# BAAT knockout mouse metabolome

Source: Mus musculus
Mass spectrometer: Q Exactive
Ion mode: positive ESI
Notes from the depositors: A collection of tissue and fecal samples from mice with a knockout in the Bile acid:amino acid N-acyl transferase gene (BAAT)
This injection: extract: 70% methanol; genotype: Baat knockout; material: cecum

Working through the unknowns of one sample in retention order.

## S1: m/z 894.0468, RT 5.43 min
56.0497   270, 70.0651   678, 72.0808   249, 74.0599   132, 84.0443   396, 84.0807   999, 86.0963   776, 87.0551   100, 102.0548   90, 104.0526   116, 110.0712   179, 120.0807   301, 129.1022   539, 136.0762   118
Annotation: Fragments with one fitting formula: 136.0762 C8H10NO+, 129.1022 C6H13N2O+, 120.0807 C8H10N+, 110.0712 C5H8N3+, 102.0548 C4H8NO2+, 87.0551 C3H7N2O+, 86.0963 C5H12N+, 84.0807 C5H10N+, 84.0443 C4H6NO+, 74.0599 C3H8NO+, 72.0808 C4H10N+, 70.0651 C4H8N+, 56.0497 C3H6N+.

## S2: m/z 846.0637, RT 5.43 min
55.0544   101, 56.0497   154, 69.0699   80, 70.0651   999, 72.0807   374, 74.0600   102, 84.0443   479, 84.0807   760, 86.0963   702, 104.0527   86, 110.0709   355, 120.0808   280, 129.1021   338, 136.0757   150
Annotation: Fragments with one fitting formula: 136.0757 C8H10NO+, 129.1021 C6H13N2O+, 120.0808 C8H10N+, 110.0709 C5H8N3+, 86.0963 C5H12N+, 84.0807 C5H10N+, 84.0443 C4H6NO+, 74.0600 C3H8NO+, 72.0807 C4H10N+, 70.0651 C4H8N+, 69.0699 C5H9+, 56.0497 C3H6N+, 55.0544 C4H7+.

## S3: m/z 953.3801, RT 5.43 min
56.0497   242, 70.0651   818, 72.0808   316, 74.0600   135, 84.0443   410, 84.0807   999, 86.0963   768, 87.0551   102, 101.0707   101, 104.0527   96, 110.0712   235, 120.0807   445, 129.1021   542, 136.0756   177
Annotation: Fragments with one fitting formula: 136.0756 C8H10NO+, 129.1021 C6H13N2O+, 120.0807 C8H10N+, 110.0712 C5H8N3+, 101.0707 C4H9N2O+, 87.0551 C3H7N2O+, 86.0963 C5H12N+, 84.0807 C5H10N+, 84.0443 C4H6NO+, 74.0600 C3H8NO+, 72.0808 C4H10N+, 70.0651 C4H8N+, 56.0497 C3H6N+.

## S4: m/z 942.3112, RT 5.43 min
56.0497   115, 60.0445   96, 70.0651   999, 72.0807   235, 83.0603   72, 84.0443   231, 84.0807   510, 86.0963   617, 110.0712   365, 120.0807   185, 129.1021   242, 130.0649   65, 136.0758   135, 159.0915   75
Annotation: Fragments with one fitting formula: 159.0915 C10H11N2+, 136.0758 C8H10NO+, 130.0649 C9H8N+, 129.1021 C6H13N2O+, 120.0807 C8H10N+, 110.0712 C5H8N3+, 86.0963 C5H12N+, 84.0807 C5H10N+, 84.0443 C4H6NO+, 83.0603 C4H7N2+, 72.0807 C4H10N+, 70.0651 C4H8N+, 60.0445 C2H6NO+, 56.0497 C3H6N+.

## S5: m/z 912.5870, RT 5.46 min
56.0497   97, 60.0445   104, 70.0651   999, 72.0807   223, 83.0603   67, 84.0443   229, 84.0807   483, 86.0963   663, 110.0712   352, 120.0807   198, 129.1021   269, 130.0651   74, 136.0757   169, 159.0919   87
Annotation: Fragments with one fitting formula: 159.0919 C10H11N2+, 136.0757 C8H10NO+, 130.0651 C9H8N+, 129.1021 C6H13N2O+, 120.0807 C8H10N+, 110.0712 C5H8N3+, 86.0963 C5H12N+, 84.0807 C5H10N+, 84.0443 C4H6NO+, 83.0603 C4H7N2+, 72.0807 C4H10N+, 70.0651 C4H8N+, 60.0445 C2H6NO+, 56.0497 C3H6N+.

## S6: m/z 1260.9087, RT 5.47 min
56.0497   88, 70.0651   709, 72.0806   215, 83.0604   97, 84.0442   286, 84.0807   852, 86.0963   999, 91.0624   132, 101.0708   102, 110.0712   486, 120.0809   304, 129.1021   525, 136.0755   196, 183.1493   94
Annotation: Fragments with one fitting formula: 136.0755 C8H10NO+, 129.1021 C6H13N2O+, 120.0809 C8H10N+, 110.0712 C5H8N3+, 101.0708 C4H9N2O+, 86.0963 C5H12N+, 84.0807 C5H10N+, 84.0442 C4H6NO+, 83.0604 C4H7N2+, 72.0806 C4H10N+, 70.0651 C4H8N+, 56.0497 C3H6N+.

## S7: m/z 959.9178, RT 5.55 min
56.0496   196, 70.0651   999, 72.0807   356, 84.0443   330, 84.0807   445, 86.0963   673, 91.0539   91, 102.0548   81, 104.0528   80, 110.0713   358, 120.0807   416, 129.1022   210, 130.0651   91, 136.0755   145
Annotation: Fragments with one fitting formula: 136.0755 C8H10NO+, 130.0651 C9H8N+, 129.1022 C6H13N2O+, 120.0807 C8H10N+, 110.0713 C5H8N3+, 102.0548 C4H8NO2+, 91.0539 C7H7+, 86.0963 C5H12N+, 84.0807 C5H10N+, 84.0443 C4H6NO+, 72.0807 C4H10N+, 70.0651 C4H8N+, 56.0496 C3H6N+.

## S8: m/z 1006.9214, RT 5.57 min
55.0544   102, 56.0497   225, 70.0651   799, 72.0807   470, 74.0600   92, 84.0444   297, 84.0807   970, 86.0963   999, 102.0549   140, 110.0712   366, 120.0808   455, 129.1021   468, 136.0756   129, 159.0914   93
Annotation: Fragments with one fitting formula: 159.0914 C10H11N2+, 136.0756 C8H10NO+, 129.1021 C6H13N2O+, 120.0808 C8H10N+, 110.0712 C5H8N3+, 102.0549 C4H8NO2+, 86.0963 C5H12N+, 84.0807 C5H10N+, 84.0444 C4H6NO+, 74.0600 C3H8NO+, 72.0807 C4H10N+, 70.0651 C4H8N+, 56.0497 C3H6N+, 55.0544 C4H7+.

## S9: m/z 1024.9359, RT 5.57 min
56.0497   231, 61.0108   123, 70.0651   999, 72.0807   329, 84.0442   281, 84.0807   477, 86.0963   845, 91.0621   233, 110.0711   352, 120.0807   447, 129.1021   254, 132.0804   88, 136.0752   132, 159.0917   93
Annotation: Fragments with one fitting formula: 159.0917 C10H11N2+, 132.0804 C9H10N+, 129.1021 C6H13N2O+, 120.0807 C8H10N+, 110.0711 C5H8N3+, 86.0963 C5H12N+, 84.0807 C5H10N+, 84.0442 C4H6NO+, 72.0807 C4H10N+, 70.0651 C4H8N+, 56.0497 C3H6N+.

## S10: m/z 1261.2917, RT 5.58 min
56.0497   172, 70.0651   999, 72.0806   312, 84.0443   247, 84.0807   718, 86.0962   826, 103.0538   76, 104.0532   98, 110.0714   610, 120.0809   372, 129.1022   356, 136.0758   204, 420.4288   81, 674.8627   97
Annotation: Fragments with one fitting formula: 136.0758 C8H10NO+, 129.1022 C6H13N2O+, 120.0809 C8H10N+, 110.0714 C5H8N3+, 103.0538 C8H7+, 86.0962 C5H12N+, 84.0807 C5H10N+, 84.0443 C4H6NO+, 72.0806 C4H10N+, 70.0651 C4H8N+, 56.0497 C3H6N+.

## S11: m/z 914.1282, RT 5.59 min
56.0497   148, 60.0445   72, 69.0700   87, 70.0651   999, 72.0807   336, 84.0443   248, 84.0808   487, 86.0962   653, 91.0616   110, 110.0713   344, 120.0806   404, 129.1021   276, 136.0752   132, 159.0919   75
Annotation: Fragments with one fitting formula: 159.0919 C10H11N2+, 129.1021 C6H13N2O+, 120.0806 C8H10N+, 110.0713 C5H8N3+, 86.0962 C5H12N+, 84.0808 C5H10N+, 84.0443 C4H6NO+, 72.0807 C4H10N+, 70.0651 C4H8N+, 69.0700 C5H9+, 60.0445 C2H6NO+, 56.0497 C3H6N+.

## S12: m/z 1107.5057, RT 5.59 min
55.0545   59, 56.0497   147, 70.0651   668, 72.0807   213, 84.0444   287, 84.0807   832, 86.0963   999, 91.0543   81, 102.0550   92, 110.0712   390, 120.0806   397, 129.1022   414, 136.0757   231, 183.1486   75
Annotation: Fragments with one fitting formula: 136.0757 C8H10NO+, 129.1022 C6H13N2O+, 120.0806 C8H10N+, 110.0712 C5H8N3+, 102.0550 C4H8NO2+, 91.0543 C7H7+, 86.0963 C5H12N+, 84.0807 C5H10N+, 84.0444 C4H6NO+, 72.0807 C4H10N+, 70.0651 C4H8N+, 56.0497 C3H6N+, 55.0545 C4H7+.

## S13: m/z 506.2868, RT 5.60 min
81.0697   89 C6H9+, 95.0854   109 C7H11+, 98.9840   97 H4O4P+, 105.0697   135 C8H9+, 107.0854   112 C8H11+, 109.1011   65 C8H13+, 119.0854   92 C9H11+, 133.1010   80 C10H13+, 145.1011   113 C11H13+, 147.1167   84 C11H15+, 159.1167   95 C12H15+, 213.1631   82 C16H21+, 355.2624   999, 453.2401   104 C24H38O6P+ loss of 2 H2O + NH3
Annotation: Tentative composition C24H45NO8P+. A better scan would help confirm this.

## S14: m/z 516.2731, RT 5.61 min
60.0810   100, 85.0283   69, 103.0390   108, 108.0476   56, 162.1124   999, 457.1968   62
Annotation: Fragments with one fitting formula: 162.1124 C7H16NO3+, 103.0390 C4H7O3+, 85.0283 C4H5O2+, 60.0810 C3H10N+. Tentative formulas, best first: C24H42N3O7S+ (78% of fragment height).

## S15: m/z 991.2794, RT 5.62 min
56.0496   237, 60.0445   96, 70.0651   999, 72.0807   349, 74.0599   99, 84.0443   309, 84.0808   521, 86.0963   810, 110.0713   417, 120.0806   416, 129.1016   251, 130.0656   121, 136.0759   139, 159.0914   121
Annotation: Fragments with one fitting formula: 159.0914 C10H11N2+, 136.0759 C8H10NO+, 130.0656 C9H8N+, 120.0806 C8H10N+, 110.0713 C5H8N3+, 86.0963 C5H12N+, 84.0808 C5H10N+, 84.0443 C4H6NO+, 74.0599 C3H8NO+, 72.0807 C4H10N+, 70.0651 C4H8N+, 60.0445 C2H6NO+, 56.0496 C3H6N+.

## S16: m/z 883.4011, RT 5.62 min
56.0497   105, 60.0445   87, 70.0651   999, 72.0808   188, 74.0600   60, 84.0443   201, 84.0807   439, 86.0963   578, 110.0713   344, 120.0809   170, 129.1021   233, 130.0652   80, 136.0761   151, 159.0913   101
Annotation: Fragments with one fitting formula: 159.0913 C10H11N2+, 136.0761 C8H10NO+, 130.0652 C9H8N+, 129.1021 C6H13N2O+, 120.0809 C8H10N+, 110.0713 C5H8N3+, 86.0963 C5H12N+, 84.0807 C5H10N+, 84.0443 C4H6NO+, 74.0600 C3H8NO+, 72.0808 C4H10N+, 70.0651 C4H8N+, 60.0445 C2H6NO+, 56.0497 C3H6N+.

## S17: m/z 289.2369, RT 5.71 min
55.0544   509 C4H7+, 67.0543   457 C5H7+, 69.0699   999 C5H9+, 81.0698   772 C6H9+, 83.0854   511 C6H11+, 93.0698   299 C7H9+, 95.0854   603 C7H11+, 97.1011   655 C7H13+, 109.1011   313 C8H13+, 121.1009   296 C9H13+, 135.1168   401 C10H15+, 217.1948   446 C16H25+ loss of H8O4, 235.2057   486 C16H27O+ loss of 3 H2O, 253.2156   395 C16H29O2+ loss of 2 H2O
Annotation: Likely formula C16H32O4 ([M+H]+, ion C16H33O4+). Class: Fatty Acyls.
Chance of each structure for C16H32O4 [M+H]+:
  10,16-dihydroxyhexadecanoic acid, O=C(O)CCCCCCCCC(O)CCCCCCO, p=0.13
  9,16-dihydroxy-palmitic acid, O=C(O)CCCCCCCC(O)CCCCCCCO, p=0.05
  11,16-dihydroxyhexadecanoic acid, O=C(O)CCCCCCCCCC(O)CCCCCO, p=0.03
  other, p=0.79

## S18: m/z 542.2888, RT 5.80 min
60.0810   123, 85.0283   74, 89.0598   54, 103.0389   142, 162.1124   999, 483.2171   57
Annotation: Fragments with one fitting formula: 162.1124 C7H16NO3+, 103.0389 C4H7O3+, 89.0598 C4H9O2+, 85.0283 C4H5O2+, 60.0810 C3H10N+. Tentative formulas, best first: C26H44N3O7S+ (97% of fragment height); C34H40NO5+ (93% of fragment height).

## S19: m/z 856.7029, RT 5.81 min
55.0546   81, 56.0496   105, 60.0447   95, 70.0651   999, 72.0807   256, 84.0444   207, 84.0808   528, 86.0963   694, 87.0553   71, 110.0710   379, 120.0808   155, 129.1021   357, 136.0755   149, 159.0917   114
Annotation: Fragments with one fitting formula: 159.0917 C10H11N2+, 136.0755 C8H10NO+, 129.1021 C6H13N2O+, 120.0808 C8H10N+, 110.0710 C5H8N3+, 87.0553 C3H7N2O+, 86.0963 C5H12N+, 84.0808 C5H10N+, 84.0444 C4H6NO+, 72.0807 C4H10N+, 70.0651 C4H8N+, 60.0447 C2H6NO+, 56.0496 C3H6N+, 55.0546 C4H7+.

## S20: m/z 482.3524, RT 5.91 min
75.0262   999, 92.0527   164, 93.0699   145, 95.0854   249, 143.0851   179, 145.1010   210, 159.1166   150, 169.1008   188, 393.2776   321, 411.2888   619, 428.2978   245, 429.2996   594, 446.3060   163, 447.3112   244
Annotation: Fragments with one fitting formula: 169.1008 C13H13+, 159.1166 C12H15+, 145.1010 C11H13+, 143.0851 C11H11+, 95.0854 C7H11+, 93.0699 C7H9+.

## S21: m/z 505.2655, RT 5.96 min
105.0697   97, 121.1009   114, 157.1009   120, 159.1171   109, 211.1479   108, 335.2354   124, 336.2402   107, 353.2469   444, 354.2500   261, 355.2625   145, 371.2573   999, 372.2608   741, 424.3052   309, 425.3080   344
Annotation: The ion is C24H42NO8S+. What was isolated is the M+1 isotope of that ion.

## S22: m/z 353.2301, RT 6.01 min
71.0858   110 C5H11+, 79.0543   76 C6H7+, 81.0700   151 C6H9+, 95.0854   82 C7H11+, 99.0807   145 C6H11O+, 105.0701   108 C8H9+, 143.0854   88 C11H11+, 157.1008   87 C12H13+, 185.0962   118, 203.1060   72, 299.2009   171, 317.2109   429, 335.2230   113, 353.2291   999 C18H34NaO5+ (precursor)
Annotation: Tentative composition C18H34NaO5+. A better scan would help confirm this.

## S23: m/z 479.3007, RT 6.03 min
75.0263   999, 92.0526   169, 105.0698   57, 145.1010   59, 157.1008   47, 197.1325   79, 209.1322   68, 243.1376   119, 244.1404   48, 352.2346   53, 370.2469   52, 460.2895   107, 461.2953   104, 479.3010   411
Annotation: Likely formula C27H43NO4S ([M+H]+, ion C27H44NO4S+). Class: Steroids and steroid derivatives. What was isolated is the M+1 isotope of that ion.

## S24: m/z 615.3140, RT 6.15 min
104.1071   45 C5H14NO+, 146.0579   112 C7H9NNaO+, 147.0653   55 C6H11O4+, 184.0736   52 C10H11NNaO+, 188.0687   64 C9H11NNaO2+, 202.0838   601 C10H13NNaO2+, 313.1519   999 C16H22N2NaO3+, 325.1522   304 C17H22N2NaO3+, 490.2288   53, 615.3141   604 C33H44N4NaO6+ (precursor)
Annotation: [M+Na]+ of C33H44N4O6, probably Urobilinogen, CCC1=C(C)C(Cc2[nH]c(Cc3[nH]c(CC4NC(=O)C(C)=C4CC)c(C)c3CCC(=O)O)c(CCC(=O)O)c2C)NC1=O. Class: Tetrapyrroles and derivatives.
Chance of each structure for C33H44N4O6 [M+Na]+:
  Urobilinogen, CCC1=C(C)C(Cc2[nH]c(Cc3[nH]c(CC4NC(=O)C(C)=C4CC)c(C)c3CCC(=O)O)c(CCC(=O)O)c2C)NC1=O, p=0.73
  CCC1=C(C)C(Cc2[nH]c(Cc3[nH]c(CC4NC(=O)C(CC)=C4C)c(C)c3CCC(=O)O)c(CCC(=O)O)c2C)NC1=O, p=0.08
  other, p=0.19

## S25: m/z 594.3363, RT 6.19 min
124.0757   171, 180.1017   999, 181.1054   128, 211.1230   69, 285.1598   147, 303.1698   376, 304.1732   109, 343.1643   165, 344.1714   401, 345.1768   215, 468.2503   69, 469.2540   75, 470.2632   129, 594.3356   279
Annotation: Tentative composition C33H45N4O6+. What was isolated is the M+1 isotope of that ion.

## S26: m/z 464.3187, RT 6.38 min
75.0262   999 C3H7S+, 81.0698   80 C6H9+, 92.0528   187 C3H10NS+, 93.0699   63 C7H9+, 107.0854   74 C8H11+, 145.1014   66 C11H13+, 159.1166   80 C12H15+, 174.0945   70 C8H16NOS+, 209.1324   110 C16H17+, 213.1634   71 C16H21+, 319.2421   109 C24H31+, 337.2520   161 C24H33O+, 428.2973   669 C27H42NOS+ loss of 2 H2O, 446.3087   188 C27H44NO2S+ loss of H2O
Annotation: Tentative composition C27H46NO3S+. Class: Steroids and steroid derivatives.

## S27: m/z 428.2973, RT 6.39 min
75.0262   999 C3H7S+, 81.0699   93 C6H9+, 91.0613   78, 92.0527   168 C3H10NS+, 93.0697   107 C7H9+, 105.0699   167 C8H9+, 133.1011   75 C10H13+, 185.1323   76 C14H17+, 209.1326   102 C16H17+, 227.1434   98 C16H19O+, 227.1794   83 C17H23+, 319.2398   72, 337.2511   163 C24H33O+ loss of C3H9NS, 428.2974   509 C27H42NOS+ (precursor)
Annotation: Tentative composition C27H42NOS+.
Chance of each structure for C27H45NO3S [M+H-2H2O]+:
  CSCCNC(=O)CCC(C)C1CCC2C3C=CC4CC(O)CCC4(C)C3CC(O)C12C (in silico), p=0.19
  other, p=0.81

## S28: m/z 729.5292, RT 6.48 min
81.0698   97 C6H9+, 93.0698   99 C7H9+, 107.0854   125 C8H11+, 121.1013   108 C9H13+, 145.1011   116 C11H13+, 147.1167   126 C11H15+, 159.1166   85 C12H15+, 161.1324   118 C12H17+, 173.1319   99 C13H17+, 253.1949   89 C19H25+, 255.2105   733 C19H27+, 311.2364   179 C22H31O+, 329.2470   999 C22H33O2+, 347.2576   418 C22H35O3+
Annotation: Tentative composition C44H73O8+. Class: Steroids and steroid derivatives.

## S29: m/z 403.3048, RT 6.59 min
55.0545   124 C4H7+, 67.0543   145 C5H7+, 69.0701   190 C5H9+, 81.0696   239 C6H9+, 83.0853   183 C6H11+, 87.0440   999 C4H7O2+, 93.0699   78 C7H9+, 95.0855   157 C7H11+, 97.1012   217 C7H13+, 107.0853   94 C8H11+, 109.1013   92 C8H13+, 245.2264   83, 263.2365   235, 281.2472   167 C18H33O2+
Annotation: Likely formula C22H42O6 ([M+H]+, ion C22H43O6+). Class: Fatty Acyls.
